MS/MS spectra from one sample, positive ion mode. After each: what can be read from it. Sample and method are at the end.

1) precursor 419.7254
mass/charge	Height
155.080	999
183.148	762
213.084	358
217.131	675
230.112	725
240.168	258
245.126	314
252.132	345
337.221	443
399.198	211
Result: No formula scored well. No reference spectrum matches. RT = 245 s

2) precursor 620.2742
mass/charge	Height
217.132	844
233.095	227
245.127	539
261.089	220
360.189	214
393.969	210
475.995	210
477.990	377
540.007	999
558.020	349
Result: Ion C29H42N5O8S+, likely [M+H]+ of C29H41N5O8S; structure open. Much of the strong signal is not assigned to this ion. RT = 252 s

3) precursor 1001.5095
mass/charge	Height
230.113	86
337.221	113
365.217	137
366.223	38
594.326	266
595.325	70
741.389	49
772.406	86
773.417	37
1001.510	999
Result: [M+H]+ of C50H68N10O12; a weak lead is CCC(C)C(NC(=O)C1CCCN1C(=O)CNC(=O)C1CCCN1C(=O)C(Cc1ccccc1)NC(=O)C1CCCN1C(=O)C(N)Cc1ccc(O)cc1)C(=O)N1CCCC1C(=O)NC(CC(N)=O)C(=O)O or something close to it. Confidence 0.51. RT = 270 s.
Chance of each structure for C50H68N10O12 [M+H]+: 0.38 CCC(C)C(NC(=O)C1CCCN1C(=O)CNC(=O)C1CCCN1C(=O)C(Cc1ccccc1)NC(=O)C1CCCN1C(=O)C(N)Cc1ccc(O)cc1)C(=O)N1CCCC1C(=O)NC(CC(N)=O)C(=O)O | 0.62 not listed

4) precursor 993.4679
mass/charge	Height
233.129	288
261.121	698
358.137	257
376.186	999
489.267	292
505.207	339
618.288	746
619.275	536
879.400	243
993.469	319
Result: Ion C47H65N10O14+, likely [M+H]+ of C47H64N10O14; structure open. This scan alone may not settle the call. Confidence 0.76. RT = 274 s.
Annotated peaks: 993.469 C47H65N10O14+ (precursor) | 233.129 C13H17N2O2+

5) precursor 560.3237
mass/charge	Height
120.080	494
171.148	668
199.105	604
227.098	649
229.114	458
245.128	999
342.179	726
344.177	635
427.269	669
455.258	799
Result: Small ions: 120.080 C8H10N+. Often a marker: 120.080 (phenylalanine immonium); isomers are possible. No formula scored well. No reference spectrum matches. RT = 305 s

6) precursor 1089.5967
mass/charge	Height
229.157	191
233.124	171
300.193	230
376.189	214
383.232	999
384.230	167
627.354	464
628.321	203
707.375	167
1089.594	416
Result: Ion C55H81N10O13+, likely [M+H]+ of C55H80N10O13; structure open. Confidence 0.85. RT = 322 s.
Annotated peaks: 1089.594 C55H81N10O13+ (precursor) | 229.157 C16H21O+
Chance of each structure for C55H80N10O13 [M+H]+: 0.10 CCC(C)C(NC(=O)C1CCCN1C(=O)CNC(=O)C1CCCN1C(=O)C(Cc1ccccc1)NC(=O)C1CCCN1C(=O)C(Cc1ccc(O)cc1)NC(=O)C(NC(=O)C(CC(C)C)NC(=O)C(N)CO)C(C)C)C(=O)O | 0.90 not listed

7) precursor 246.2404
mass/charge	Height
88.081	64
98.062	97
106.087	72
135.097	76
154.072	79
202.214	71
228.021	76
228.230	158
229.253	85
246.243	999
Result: Composition C14H32NO2+; not identified further. This scan alone may not settle the call. RT = 333 s

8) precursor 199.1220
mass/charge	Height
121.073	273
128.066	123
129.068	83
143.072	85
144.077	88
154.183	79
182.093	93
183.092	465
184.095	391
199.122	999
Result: Composition C13H15N2+; not identified further. This scan alone may not settle the call. RT = 341 s

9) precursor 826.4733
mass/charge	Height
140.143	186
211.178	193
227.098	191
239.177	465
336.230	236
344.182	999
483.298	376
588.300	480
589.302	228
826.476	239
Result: Ion C42H64N7O10+, likely [M+H]+ of C42H63N7O10; structure open. Confidence 0.78. RT = 345 s.
Annotated peaks: 239.177 C18H23+ | 227.098 C5H15N4O6+ | 211.178 C12H23N2O+ | 140.143 C9H18N+

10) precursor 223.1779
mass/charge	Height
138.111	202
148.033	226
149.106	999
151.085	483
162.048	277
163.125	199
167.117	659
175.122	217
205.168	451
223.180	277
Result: No formula scored well. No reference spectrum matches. RT = 353 s

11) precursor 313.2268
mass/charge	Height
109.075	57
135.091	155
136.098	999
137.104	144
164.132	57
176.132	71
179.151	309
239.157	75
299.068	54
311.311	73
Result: Ion formula probably C20H29N2O+. Confidence 0.57. RT = 380 s.
Annotated peaks: 135.091 C8H11N2+ | 109.075 C6H9N2+

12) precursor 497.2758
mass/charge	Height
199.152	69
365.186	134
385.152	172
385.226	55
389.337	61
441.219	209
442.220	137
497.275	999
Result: Ion C28H43NaO4P+, likely [M+Na]+ of C28H43O4P; structure open. Class: Organic phosphoric acids and derivatives. This ion alone may not settle the call. Confidence 0.83. RT = 404 s.
Annotated peaks: 497.275 C28H43NaO4P+ (precursor) | 385.152 C20H27NaO4P+

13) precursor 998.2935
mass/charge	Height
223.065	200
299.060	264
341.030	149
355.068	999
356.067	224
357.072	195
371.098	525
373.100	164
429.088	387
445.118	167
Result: Likely siloxane background ion. Confidence 0.95. RT = 413 s

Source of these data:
Organism: Staphylococcus aureus
Instrument: impact
Study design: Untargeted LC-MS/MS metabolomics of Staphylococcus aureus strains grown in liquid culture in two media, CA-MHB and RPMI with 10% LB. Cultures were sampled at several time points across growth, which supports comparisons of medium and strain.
Sample: medium: RPMI + 10% LB; time: 4.00 h; strain: D712; method: positive polarity, MS2
Data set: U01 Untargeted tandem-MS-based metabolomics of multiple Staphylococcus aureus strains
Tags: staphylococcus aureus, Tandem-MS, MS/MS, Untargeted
